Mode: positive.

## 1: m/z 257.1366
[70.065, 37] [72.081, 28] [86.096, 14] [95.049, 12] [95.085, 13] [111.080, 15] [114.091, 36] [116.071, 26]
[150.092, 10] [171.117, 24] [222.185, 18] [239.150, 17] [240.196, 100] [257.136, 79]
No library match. No formula scored well. Fragments with one fitting formula: 171.117 C13H15+, 150.092 C9H12NO+, 114.091 C6H12NO+, 111.080 C7H11O+, 95.085 C7H11+, 95.049 C6H7O+, 86.096 C5H12N+, 72.081 C4H10N+, 70.065 C4H8N+. Often a marker: 70.065 (proline immonium); isomers are possible. Elutes at 156 s.

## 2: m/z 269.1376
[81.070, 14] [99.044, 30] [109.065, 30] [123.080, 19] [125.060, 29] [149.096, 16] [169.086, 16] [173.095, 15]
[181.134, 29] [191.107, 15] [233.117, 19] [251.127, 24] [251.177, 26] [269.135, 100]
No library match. No formula scored well. Precursor loses H2O to 251.127, 2 H2O to 233.117. Fragments with one fitting formula: 149.096 C10H13O+, 125.060 C7H9O2+, 109.065 C7H9O+, 99.044 C5H7O2+, 81.070 C6H9+. Elutes at 157 s.

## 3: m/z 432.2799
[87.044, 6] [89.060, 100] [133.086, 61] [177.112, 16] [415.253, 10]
Likely Nonaethylene glycol, OCCOCCOCCOCCOCCOCCOCCOCCOCCO (C18H38O10, [M+NH4]+). Class: Organooxygen compounds. Elutes at 157 s.
Annotated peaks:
87.044 C4H7O2+
89.060 C4H9O2+ from *CCOCCO
177.112 C8H17O4+ from *CCOCCOCCOCCO
415.253 C18H39O10+
Chance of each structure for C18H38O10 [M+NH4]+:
Nonaethylene glycol, OCCOCCOCCOCCOCCOCCOCCOCCOCCO 88%
other 12%

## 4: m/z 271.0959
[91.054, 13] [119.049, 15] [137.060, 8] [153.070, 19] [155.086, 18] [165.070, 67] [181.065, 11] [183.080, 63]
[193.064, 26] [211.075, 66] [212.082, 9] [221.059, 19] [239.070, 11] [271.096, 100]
Tentatively COc1cc(C=Cc2ccc(O)c(C=O)c2)ccc1O or a related isomer (C16H14O4, [M+H]+). Elutes at 158 s.
Annotated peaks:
91.054 C7H7+
119.049 C8H7O+
137.060 C8H9O2+
153.070 C12H9+
155.086 C12H11+
165.070 C13H9+
181.065 C13H9O+
183.080 C13H11O+
193.064 C14H9O+
211.075 C14H11O2+
221.059 C15H9O2+
239.070 C15H11O3+
271.096 C16H15O4+ precursor
Chance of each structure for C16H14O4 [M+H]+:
COc1cc(C=Cc2ccc(O)c(C=O)c2)ccc1O 12%
COc1cc(C=Cc2ccc(O)cc2)cc(C=O)c1O (in silico) 5%
other 83%

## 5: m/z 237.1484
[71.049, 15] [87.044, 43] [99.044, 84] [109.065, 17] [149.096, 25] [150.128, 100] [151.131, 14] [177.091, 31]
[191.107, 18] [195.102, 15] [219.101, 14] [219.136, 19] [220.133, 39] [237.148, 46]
Ion C14H21O3+, likely [M+H]+ of C14H20O3; structure open. Elutes at 158 s.
Annotated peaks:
71.049 C4H7O+
87.044 C4H7O2+
99.044 C5H7O2+
109.065 C7H9O+
149.096 C10H13O+
177.091 C11H13O2+
191.107 C12H15O2+
195.102 C11H15O3+
237.148 C14H21O3+ precursor

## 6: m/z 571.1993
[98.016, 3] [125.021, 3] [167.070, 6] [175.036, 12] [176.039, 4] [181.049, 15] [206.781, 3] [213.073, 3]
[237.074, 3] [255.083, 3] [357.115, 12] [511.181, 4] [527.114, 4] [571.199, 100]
Ion C24H36NaO14+, likely [M+Na]+ of C24H36O14; structure open. Elutes at 160 s.
Annotated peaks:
125.021 C4H6NaO3+
167.070 C9H11O3+
175.036 C8H8NaO3+
181.049 C9H9O4+
213.073 C8H14NaO5+
237.074 C10H14NaO5+
255.083 C10H16NaO6+
357.115 C14H22NaO9+
511.181 C24H31O12+
571.199 C24H36NaO14+ precursor

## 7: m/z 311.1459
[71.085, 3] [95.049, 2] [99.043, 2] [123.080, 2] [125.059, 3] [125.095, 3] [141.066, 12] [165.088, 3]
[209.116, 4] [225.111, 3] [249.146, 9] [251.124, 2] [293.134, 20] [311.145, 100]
Tentative composition C14H24NaO6+. Elutes at 160 s.

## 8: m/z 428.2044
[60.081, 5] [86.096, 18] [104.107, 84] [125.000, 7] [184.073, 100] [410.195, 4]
Probably LPC 9:1;O2, C17H34NO9P, as [M+H]+. Elutes at 160 s.
Annotated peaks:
60.081 C3H10N+
86.096 C5H12N+
104.107 C5H14NO+
125.000 C2H6O4P+
184.073 C5H15NO4P+
410.195 C17H33NO8P+

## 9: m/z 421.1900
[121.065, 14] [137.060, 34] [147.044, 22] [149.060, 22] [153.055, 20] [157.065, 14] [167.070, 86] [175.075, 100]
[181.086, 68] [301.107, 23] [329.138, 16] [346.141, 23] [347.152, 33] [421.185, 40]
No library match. No formula scored well. Fragments with one fitting formula: 153.055 C8H9O3+, 137.060 C8H9O2+, 121.065 C8H9O+. Elutes at 161 s.

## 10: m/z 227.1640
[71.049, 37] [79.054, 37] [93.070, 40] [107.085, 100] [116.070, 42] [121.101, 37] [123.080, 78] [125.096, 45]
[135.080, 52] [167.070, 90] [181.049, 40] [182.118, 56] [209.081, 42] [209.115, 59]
Tentative composition C13H23O3+. Elutes at 163 s.
Annotated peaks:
71.049 C4H7O+
79.054 C6H7+
93.070 C7H9+
107.085 C8H11+

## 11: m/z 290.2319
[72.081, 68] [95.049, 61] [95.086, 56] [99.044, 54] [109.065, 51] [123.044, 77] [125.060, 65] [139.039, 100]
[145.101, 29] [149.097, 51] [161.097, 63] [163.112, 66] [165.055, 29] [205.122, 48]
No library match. No formula scored well. Fragments with one fitting formula: 72.081 C4H10N+. Elutes at 164 s.

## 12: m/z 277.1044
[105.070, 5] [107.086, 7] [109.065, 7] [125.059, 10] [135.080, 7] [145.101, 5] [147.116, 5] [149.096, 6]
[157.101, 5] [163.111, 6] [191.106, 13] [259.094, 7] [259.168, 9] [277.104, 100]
Ion C13H18NaO5+, likely [M+Na]+ of C13H18O5; structure open. Elutes at 164 s.
Annotated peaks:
105.070 C8H9+
107.086 C8H11+
109.065 C7H9O+
125.059 C7H9O2+
145.101 C11H13+
147.116 C11H15+
149.096 C10H13O+
157.101 C12H13+
163.111 C11H15O+
191.106 C12H15O2+
259.094 C13H16NaO4+
277.104 C13H18NaO5+ precursor

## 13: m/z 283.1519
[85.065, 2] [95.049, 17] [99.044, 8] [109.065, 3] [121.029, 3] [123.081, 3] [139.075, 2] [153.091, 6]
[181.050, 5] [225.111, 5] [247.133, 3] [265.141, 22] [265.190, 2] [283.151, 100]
Tentative composition C13H24NaO5+. A better scan would help confirm this. Elutes at 165 s.
Annotated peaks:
85.065 C5H9O+
95.049 C6H7O+
99.044 C5H7O2+
109.065 C7H9O+
121.029 C7H5O2+
139.075 C8H11O2+
153.091 C9H13O2+
265.141 C13H22NaO4+
283.151 C13H24NaO5+ precursor

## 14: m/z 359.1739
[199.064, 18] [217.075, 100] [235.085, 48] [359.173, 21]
Likely metal adduct ion. Elutes at 166 s.

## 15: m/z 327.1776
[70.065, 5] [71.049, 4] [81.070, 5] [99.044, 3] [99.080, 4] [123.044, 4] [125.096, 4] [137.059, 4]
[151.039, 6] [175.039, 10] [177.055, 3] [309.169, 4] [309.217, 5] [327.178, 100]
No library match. No formula scored well. Fragments with one fitting formula: 123.044 C7H7O2+, 99.080 C6H11O+, 99.044 C5H7O2+, 81.070 C6H9+, 71.049 C4H7O+, 70.065 C4H8N+. Often a marker: 70.065 (proline immonium); isomers are possible. Elutes at 167 s.

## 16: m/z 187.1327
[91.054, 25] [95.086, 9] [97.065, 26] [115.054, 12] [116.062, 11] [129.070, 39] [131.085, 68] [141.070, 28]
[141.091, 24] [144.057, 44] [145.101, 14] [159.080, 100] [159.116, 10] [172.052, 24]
The ion is C10H19O3+. A better scan would help confirm this. Elutes at 167 s.

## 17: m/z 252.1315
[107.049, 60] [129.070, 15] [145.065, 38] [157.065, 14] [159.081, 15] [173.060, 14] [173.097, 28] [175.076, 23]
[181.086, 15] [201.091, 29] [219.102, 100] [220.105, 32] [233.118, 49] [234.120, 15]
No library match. No formula scored well. Elutes at 168 s.

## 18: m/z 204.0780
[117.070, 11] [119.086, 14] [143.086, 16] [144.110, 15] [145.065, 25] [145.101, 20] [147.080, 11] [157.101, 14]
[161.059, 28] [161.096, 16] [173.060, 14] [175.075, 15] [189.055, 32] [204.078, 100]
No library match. Ranked ion formulas (unconfirmed): C8H15NO3P+ 0.23. Fragments with one fitting formula: 143.086 C11H11+. Elutes at 169 s.

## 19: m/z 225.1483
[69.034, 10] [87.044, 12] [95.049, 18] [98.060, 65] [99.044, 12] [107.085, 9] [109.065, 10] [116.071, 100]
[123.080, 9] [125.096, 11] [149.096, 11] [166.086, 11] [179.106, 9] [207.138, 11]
Tentative composition C13H21O3+. Some main peaks are unassigned, so the spectrum may be mixed. Elutes at 169 s.

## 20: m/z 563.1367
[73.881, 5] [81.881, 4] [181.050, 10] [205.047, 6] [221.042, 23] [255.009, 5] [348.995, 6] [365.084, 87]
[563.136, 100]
Tentatively COc1cc(C(=O)OCC2OC(Oc3c(OC)cc(C(=O)O)cc3OC)C(O)C(O)C2O)cc(OC)c1O or a related isomer (C24H28O14, [M+Na]+). Class: Tannins. Elutes at 170 s.
Annotated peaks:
181.050 C9H9O4+
205.047 C9H10NaO4+
221.042 C9H10NaO5+
365.084 C15H18NaO9+
563.136 C24H28NaO14+ precursor
Chance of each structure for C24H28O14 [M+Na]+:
COc1cc(C(=O)OCC2OC(Oc3c(OC)cc(C(=O)O)cc3OC)C(O)C(O)C2O)cc(OC)c1O 60%
COc1cc(C(=O)OCC2OC(OC(=O)c3cc(OC)c(O)c(OC)c3)C(O)C(O)C2O)cc(OC)c1O 12%
other 28%

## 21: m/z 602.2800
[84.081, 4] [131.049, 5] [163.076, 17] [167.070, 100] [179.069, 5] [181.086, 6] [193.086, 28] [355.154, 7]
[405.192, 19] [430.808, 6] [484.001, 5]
Tentatively COc1cc(CC(CO)C(COC2OC(CO)C(O)C(O)C2O)Cc2cc(OC)c(O)c(OC)c2)cc(OC)c1O or a related isomer (C28H40O13, [M+NH4]+). Elutes at 172 s.
Annotated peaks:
131.049 C9H7O+
163.076 C10H11O2+
167.070 C9H11O3+
181.086 C10H13O3+
193.086 C11H13O3+
405.192 C22H29O7+
Chance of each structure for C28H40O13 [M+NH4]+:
COc1cc(CC(CO)C(COC2OC(CO)C(O)C(O)C2O)Cc2cc(OC)c(O)c(OC)c2)cc(OC)c1O 23%
COCC(Cc1cc(OC)c(O)c(OC)c1)C(COC1OC(CO)C(O)C(O)C1O)Cc1cc(O)c(O)c(OC)c1 4%
COc1cc(CC(CO)C(CO)Cc2cc(OC)c(OC3OC(CO)C(O)C(O)C3O)c(OC)c2)cc(OC)c1O 3%
other 70%

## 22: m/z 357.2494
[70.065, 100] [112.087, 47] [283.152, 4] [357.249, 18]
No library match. Ranked ion formulas (unconfirmed): C17H33N4O4+ 0.77. The first would be C17H32N4O4 as [M+H]+. If C17H33N4O4+: peaks explained: 112.087 C5H10N3+, 70.065 C4H8N+. Elutes at 172 s.

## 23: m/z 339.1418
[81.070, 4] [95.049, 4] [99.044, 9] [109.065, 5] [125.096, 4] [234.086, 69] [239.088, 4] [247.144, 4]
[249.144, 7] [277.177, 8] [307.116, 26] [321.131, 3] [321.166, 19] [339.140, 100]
Tentative composition C15H24NaO7+. Elutes at 172 s.
Annotated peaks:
81.070 C6H9+
95.049 C6H7O+
99.044 C5H7O2+
109.065 C7H9O+
234.086 C11H15NaO4+•
239.088 C10H16NaO5+
307.116 C14H20NaO6+
321.131 C15H22NaO6+
339.140 C15H24NaO7+ precursor

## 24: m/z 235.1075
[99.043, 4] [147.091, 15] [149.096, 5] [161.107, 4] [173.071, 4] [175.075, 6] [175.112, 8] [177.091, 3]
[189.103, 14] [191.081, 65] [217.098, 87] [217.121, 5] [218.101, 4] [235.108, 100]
[M+H]+ of C12H14N2O3; best candidate, uncertain: 4-(2-hydroxyethyl)-6,7-dimethyl-1H-quinoxaline-2,3-dione, Cc1cc2[nH]c(=O)c(=O)n(CCO)c2cc1C. Elutes at 173 s.
Annotated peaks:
147.091 C9H11N2+
161.107 C10H13N2+
173.071 C10H9N2O+
175.075 C11H11O2+
189.103 C11H13N2O+
191.081 C10H11N2O2+
217.098 C12H13N2O2+
235.108 C12H15N2O3+ precursor
Chance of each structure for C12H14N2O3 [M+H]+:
4-(2-hydroxyethyl)-6,7-dimethyl-1H-quinoxaline-2,3-dione, Cc1cc2[nH]c(=O)c(=O)n(CCO)c2cc1C 53%
other 47%

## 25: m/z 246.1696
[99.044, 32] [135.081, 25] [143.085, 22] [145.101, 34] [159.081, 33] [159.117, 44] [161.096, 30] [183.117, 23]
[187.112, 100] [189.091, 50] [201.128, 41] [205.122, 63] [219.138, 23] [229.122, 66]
Ion C12H24NO4+, likely [M+NH4]+ of C12H20O4; structure open. Some main peaks are unassigned, so the spectrum may be mixed. Elutes at 174 s.

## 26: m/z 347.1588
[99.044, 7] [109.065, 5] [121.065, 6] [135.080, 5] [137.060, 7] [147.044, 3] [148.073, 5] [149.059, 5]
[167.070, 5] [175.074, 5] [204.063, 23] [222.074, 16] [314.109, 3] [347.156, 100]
Ion C16H24N2NaO5+, likely [M+Na]+ of C16H24N2O5; structure open. A better scan would help confirm this. Elutes at 174 s.
Annotated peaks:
99.044 C5H7O2+
109.065 C7H9O+
121.065 C8H9O+
137.060 C8H9O2+
147.044 C9H7O2+
148.073 C7H11NNaO+
149.059 C9H9O2+
167.070 C9H11O3+
175.074 C11H11O2+
204.063 C9H11NNaO3+
222.074 C9H13NNaO4+
347.156 C16H24N2NaO5+ precursor

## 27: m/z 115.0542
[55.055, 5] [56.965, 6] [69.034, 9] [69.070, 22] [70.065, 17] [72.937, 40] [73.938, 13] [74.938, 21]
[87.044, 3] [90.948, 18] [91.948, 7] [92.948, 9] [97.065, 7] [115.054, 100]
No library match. No formula scored well. Elutes at 175 s.

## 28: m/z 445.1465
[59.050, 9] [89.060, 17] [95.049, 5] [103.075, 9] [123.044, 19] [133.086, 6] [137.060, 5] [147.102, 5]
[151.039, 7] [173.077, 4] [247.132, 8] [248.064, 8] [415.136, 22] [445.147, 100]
Ion C21H26NaO9+, likely [M+Na]+ of C21H26O9; structure open. Elutes at 175 s.
Annotated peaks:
59.050 C3H7O+
89.060 C4H9O2+
95.049 C6H7O+
103.075 C5H11O2+
123.044 C7H7O2+
137.060 C8H9O2+
147.102 C7H15O3+
151.039 C8H7O3+
247.132 C15H19O3+
415.136 C20H24NaO8+
445.147 C21H26NaO9+ precursor

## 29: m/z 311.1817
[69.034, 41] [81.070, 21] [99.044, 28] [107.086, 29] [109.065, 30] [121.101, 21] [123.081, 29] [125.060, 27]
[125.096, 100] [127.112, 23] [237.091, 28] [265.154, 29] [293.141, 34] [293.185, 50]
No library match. No formula scored well. Fragments with one fitting formula: 127.112 C8H15O+, 109.065 C7H9O+, 107.086 C8H11+, 99.044 C5H7O2+, 81.070 C6H9+, 69.034 C4H5O+. Elutes at 176 s.

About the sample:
Source: Homo sapiens
Mass spectrometer: Q Exactive
Material: stool
Extract: ethanol-water (9:1)
Time: visit 2
Method: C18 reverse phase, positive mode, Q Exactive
Treatment: sleep restriction/sleep loss
Project: ONR Primary - Stool
